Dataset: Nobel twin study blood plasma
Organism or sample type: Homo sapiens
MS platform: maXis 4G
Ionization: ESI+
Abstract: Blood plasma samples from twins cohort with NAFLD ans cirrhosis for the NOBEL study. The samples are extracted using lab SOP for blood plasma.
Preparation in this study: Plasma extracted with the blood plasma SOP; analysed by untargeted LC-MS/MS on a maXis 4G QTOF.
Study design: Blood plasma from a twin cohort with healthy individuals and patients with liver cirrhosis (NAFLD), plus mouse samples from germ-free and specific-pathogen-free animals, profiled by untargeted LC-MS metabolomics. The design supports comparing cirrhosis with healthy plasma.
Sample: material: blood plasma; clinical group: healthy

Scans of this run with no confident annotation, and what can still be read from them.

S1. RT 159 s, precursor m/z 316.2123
{316.2123, 1000} <C16H30NO5+ (precursor)>
{306.0800, 27}
{262.9925, 20}
{259.1123, 17}
{246.1373, 36}
{224.0341, 17}
{221.0526, 32}
{216.1205, 17}
{215.1627, 20}
{212.0725, 21}
{199.0655, 24}
{193.1355, 51}
{184.1737, 49}
{181.0180, 20}
{175.1198, 33}
{171.0983, 252}
{169.0455, 23}
{128.1262, 22}
{128.1075, 63} <C7H14NO+>
{124.1222, 24}
{123.1159, 157}
{117.0676, 19}
{115.0392, 52} <C5H7O3+>
{102.0921, 481} <C5H12NO+>
{95.0820, 23}
{86.0384, 22}
{85.0970, 20}
{84.0798, 22}
Interpretation: Best ion formula, uncertain: C16H30NO5+. This scan alone may not settle the call. Confidence 0.80.
Structure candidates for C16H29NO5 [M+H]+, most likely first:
28% COC(=O)CCC(=O)OCCN1C(C)(C)CC(O)CC1(C)C
4% COC(=O)CCC(=O)OCCN1C(C)(C)CCC(O)C1(C)C
68% other

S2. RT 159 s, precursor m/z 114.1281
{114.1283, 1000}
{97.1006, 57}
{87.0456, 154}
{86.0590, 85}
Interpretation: Best ion formula, uncertain: C7H16N+.

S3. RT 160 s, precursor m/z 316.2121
{316.2126, 1000} <C16H30NO5+ (precursor)>
{262.9881, 14}
{257.2484, 19}
{255.0465, 13}
{227.1185, 13}
{184.1704, 13}
{171.0994, 76}
{149.0589, 15}
{128.1052, 36}
{123.1166, 145} <C9H15+>
{115.0378, 39}
{103.0949, 34}
{102.0911, 421} <C5H12NO+>
{95.0840, 15}
{81.0709, 15}
Interpretation: Best ion formula, uncertain: C16H30NO5+. This scan alone may not settle the call. Confidence 0.80.
Structure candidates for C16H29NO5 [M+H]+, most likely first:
28% COC(=O)CCC(=O)OCCN1C(C)(C)CC(O)CC1(C)C
4% COC(=O)CCC(=O)OCCN1C(C)(C)CCC(O)C1(C)C
68% other

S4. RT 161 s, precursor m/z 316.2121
{316.2105, 1000} <C16H30NO5+ (precursor)>
{305.0569, 41}
{300.1794, 53}
{299.0142, 36}
{254.1210, 43}
{237.8929, 32}
{231.9272, 34}
{215.1480, 36}
{202.1032, 39}
{199.0328, 54}
{197.1038, 43}
{184.1662, 40}
{181.0171, 31}
{171.0909, 49}
{158.0917, 70}
{157.0908, 32}
{146.1062, 39}
{141.0015, 43}
{139.0754, 36} <C8H11O2+>
{128.0938, 49}
{124.1207, 31}
{123.1168, 257} <C9H15+>
{115.0723, 32}
{115.0423, 48} <C8H5N+•>
{102.0922, 446} <C5H12NO+>
{86.8881, 43}
{85.0277, 141} <C4H5O2+>
{84.0802, 60} <C5H10N+>
Interpretation: Best ion formula, uncertain: C16H30NO5+. Confidence 0.59.
Structure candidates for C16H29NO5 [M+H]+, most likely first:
16% COC(=O)CCC(=O)OCCN1C(C)(C)CC(O)CC1(C)C
84% other

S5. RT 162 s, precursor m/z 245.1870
{245.1849, 85} <C12H25N2O3+ (precursor)>
{237.9962, 49}
{227.0717, 85}
{212.9937, 53}
{208.0528, 98}
{203.9833, 76}
{199.1833, 130}
{198.1542, 64}
{185.1185, 62}
{181.0400, 93}
{181.0190, 53}
{177.0479, 100}
{170.0488, 70}
{169.0865, 257}
{157.0840, 74}
{146.9995, 123}
{145.1006, 62} <C11H13+>
{145.0296, 64}
{133.1045, 59}
{121.1000, 81}
{119.0522, 55}
{118.0657, 68} <C8H8N+>
{116.9674, 76}
{111.1171, 76} <C8H15+>
{106.0900, 87}
{101.0684, 115}
{86.0964, 1000} <C5H12N+>
{85.0258, 72}
Interpretation: C12H25N2O3+; most likely C12H24N2O3 as [M+H]+. No structure assigned. Class: Carboxylic acids and derivatives. This scan alone may not settle the call. Confidence 0.85.
Structure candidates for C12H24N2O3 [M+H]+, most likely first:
24% Leucylleucine, CC(C)CC(N)C(=O)NC(CC(C)C)C(=O)O
7% H-Leu-Ile-OH, CCC(C)C(NC(=O)C(N)CC(C)C)C(=O)O
69% other

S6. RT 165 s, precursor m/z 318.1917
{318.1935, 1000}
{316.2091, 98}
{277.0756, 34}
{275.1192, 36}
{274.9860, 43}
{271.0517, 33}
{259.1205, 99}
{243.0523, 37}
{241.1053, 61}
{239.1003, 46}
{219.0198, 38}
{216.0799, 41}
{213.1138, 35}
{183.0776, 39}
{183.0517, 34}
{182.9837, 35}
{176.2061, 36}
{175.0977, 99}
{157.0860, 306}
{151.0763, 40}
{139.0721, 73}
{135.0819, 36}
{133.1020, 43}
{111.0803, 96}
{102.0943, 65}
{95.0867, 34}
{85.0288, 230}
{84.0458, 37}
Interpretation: By mass alone: 157.0860 C8H13O3+, 111.0803 C7H11O+, 85.0288 C4H5O2+. Formula: undetermined. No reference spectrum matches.

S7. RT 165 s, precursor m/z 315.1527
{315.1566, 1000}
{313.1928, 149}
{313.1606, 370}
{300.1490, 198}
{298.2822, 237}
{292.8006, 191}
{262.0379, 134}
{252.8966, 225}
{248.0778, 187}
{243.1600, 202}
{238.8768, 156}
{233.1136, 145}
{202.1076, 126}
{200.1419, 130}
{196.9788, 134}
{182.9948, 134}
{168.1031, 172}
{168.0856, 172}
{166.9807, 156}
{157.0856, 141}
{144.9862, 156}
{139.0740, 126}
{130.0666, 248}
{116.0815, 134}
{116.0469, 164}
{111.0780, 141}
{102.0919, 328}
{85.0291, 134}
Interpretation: By mass alone: 116.0815 C4H10N3O+, 102.0919 C5H12NO+, 85.0291 C4H5O2+. Formula: undetermined. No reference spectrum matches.

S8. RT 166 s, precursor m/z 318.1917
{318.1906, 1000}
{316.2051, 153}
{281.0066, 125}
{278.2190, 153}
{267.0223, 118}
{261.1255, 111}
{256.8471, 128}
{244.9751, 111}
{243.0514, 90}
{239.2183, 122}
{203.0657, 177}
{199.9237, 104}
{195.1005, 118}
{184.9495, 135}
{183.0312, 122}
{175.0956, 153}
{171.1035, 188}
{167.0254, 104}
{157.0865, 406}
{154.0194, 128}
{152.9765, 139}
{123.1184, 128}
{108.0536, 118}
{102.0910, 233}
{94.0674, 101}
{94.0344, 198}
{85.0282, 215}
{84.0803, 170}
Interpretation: Best ion formula, uncertain: C15H28NO6+. This scan alone may not settle the call.

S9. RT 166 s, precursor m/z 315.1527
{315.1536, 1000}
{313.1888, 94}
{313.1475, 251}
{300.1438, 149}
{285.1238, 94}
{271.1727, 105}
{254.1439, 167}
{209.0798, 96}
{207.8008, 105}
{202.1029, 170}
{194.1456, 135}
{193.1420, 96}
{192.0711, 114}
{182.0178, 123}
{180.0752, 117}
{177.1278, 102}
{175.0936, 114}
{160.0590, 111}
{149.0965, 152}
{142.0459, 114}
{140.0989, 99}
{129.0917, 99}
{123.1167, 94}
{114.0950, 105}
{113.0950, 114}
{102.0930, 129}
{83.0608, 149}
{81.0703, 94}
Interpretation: By mass alone: 149.0965 C10H13O+, 129.0917 C7H13O2+, 123.1167 C9H15+, 83.0608 C4H7N2+, 81.0703 C6H9+. Formula: undetermined. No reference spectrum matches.

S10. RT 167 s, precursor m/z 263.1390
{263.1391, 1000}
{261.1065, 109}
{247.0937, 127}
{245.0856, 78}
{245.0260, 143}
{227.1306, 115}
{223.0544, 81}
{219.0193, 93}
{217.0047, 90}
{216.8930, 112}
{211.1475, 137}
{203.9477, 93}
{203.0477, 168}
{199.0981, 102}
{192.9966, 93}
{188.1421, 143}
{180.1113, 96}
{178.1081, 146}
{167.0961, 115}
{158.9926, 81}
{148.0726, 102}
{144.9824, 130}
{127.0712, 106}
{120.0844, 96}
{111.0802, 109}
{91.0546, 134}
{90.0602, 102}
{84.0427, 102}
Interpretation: Best ion formula, uncertain: C14H19N2O3+. This scan alone may not settle the call. Much of the strong signal is not assigned to this ion.

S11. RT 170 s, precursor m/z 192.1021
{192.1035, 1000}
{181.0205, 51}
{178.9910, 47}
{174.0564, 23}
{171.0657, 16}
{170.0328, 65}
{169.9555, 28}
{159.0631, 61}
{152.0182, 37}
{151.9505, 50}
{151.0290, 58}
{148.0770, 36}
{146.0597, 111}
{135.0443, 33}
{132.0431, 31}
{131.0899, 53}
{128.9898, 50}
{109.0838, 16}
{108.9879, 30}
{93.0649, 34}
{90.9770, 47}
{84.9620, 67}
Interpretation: Best ion formula, uncertain: C11H14NO2+.

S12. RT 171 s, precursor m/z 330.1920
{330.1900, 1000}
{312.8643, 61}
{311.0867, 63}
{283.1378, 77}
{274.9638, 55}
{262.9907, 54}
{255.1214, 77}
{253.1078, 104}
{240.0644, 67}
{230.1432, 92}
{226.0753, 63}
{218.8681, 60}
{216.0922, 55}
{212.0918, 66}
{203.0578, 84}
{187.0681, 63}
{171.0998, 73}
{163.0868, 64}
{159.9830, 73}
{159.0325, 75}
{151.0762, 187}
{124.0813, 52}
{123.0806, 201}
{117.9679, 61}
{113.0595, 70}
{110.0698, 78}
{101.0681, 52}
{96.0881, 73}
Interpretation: By mass alone: 151.0762 C9H11O2+, 123.0806 C8H11O+, 113.0595 C6H9O2+. Formula candidates: C16H28NO6+ (score 0.10, explains 30%). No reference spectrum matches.

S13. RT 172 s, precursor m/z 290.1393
{290.1401, 1000} <C16H20NO4+ (precursor)>
{273.1461, 51}
{217.0209, 47}
{196.0271, 59}
{192.1308, 66}
{190.1064, 66}
{182.1559, 51}
{171.1240, 48}
{169.1046, 48}
{169.0833, 79}
{168.1022, 997} <C9H14NO2+>
{165.0455, 62}
{156.0860, 50}
{153.1268, 46} <C10H17O+>
{147.1025, 145} <C7H15O3+>
{146.0534, 48}
{145.0416, 55}
{137.0949, 54}
{137.0602, 50} <C8H9O2+>
{122.0985, 54}
{118.0662, 57} <C8H8N+>
{111.0818, 54}
{106.0352, 63}
{105.0328, 104} <C7H5O+>
{102.0901, 54}
{93.0711, 81}
{85.0650, 57} <C5H9O+>
{82.0664, 46}
Interpretation: [M+H]+ of C16H19NO4; best candidate, uncertain: Benzoylecgonine, CN1C2CCC1C(C(=O)O)C(OC(=O)c1ccccc1)C2. Confidence 0.58.
Structure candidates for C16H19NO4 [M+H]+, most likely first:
58% Benzoylecgonine, CN1C2CCC1C(C(=O)O)C(OC(=O)c1ccccc1)C2
11% Norcocaine, COC(=O)C1C2CCC(CC1OC(=O)c1ccccc1)N2
31% other

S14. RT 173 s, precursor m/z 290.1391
{290.1408, 1000} <C16H20NO4+ (precursor)>
{271.1561, 41}
{265.7547, 57}
{244.0946, 41}
{243.2290, 48}
{233.0816, 47} <C13H13O4+>
{226.1266, 44}
{204.0368, 35}
{193.1393, 38}
{190.1055, 38}
{184.9481, 35}
{174.1148, 52}
{169.1082, 38}
{168.1368, 36}
{168.1022, 800} <C9H14NO2+>
{150.0866, 41}
{147.1008, 74}
{143.0926, 45}
{140.0690, 40}
{131.0883, 57}
{129.0912, 72} <C7H13O2+>
{123.1184, 74}
{122.0972, 35} <C8H12N+>
{113.0236, 40} <C5H5O3+>
{112.1205, 44}
{105.0323, 68}
{100.0752, 37} <C5H10NO+>
{99.0423, 37}
Interpretation: [M+H]+ of C16H19NO4; best candidate, uncertain: Benzoylecgonine, CN1C2CCC1C(C(=O)O)C(OC(=O)c1ccccc1)C2. Confidence 0.58.
Structure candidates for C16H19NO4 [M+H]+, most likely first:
58% Benzoylecgonine, CN1C2CCC1C(C(=O)O)C(OC(=O)c1ccccc1)C2
24% Norcocaine, COC(=O)C1C2CCC(CC1OC(=O)c1ccccc1)N2
18% other

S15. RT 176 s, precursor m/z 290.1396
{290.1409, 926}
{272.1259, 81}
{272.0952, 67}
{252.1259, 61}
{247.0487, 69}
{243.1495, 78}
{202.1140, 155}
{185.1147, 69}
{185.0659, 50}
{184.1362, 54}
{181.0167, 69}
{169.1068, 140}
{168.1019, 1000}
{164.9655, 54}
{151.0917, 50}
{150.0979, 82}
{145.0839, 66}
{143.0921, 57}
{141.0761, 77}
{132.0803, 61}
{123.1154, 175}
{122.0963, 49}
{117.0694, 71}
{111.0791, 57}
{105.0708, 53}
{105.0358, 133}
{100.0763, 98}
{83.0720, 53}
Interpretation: By mass alone: 117.0694 C9H9+, 100.0763 C5H10NO+. Formula candidates: C16H20NO4+ (score 0.17, explains 24%). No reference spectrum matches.
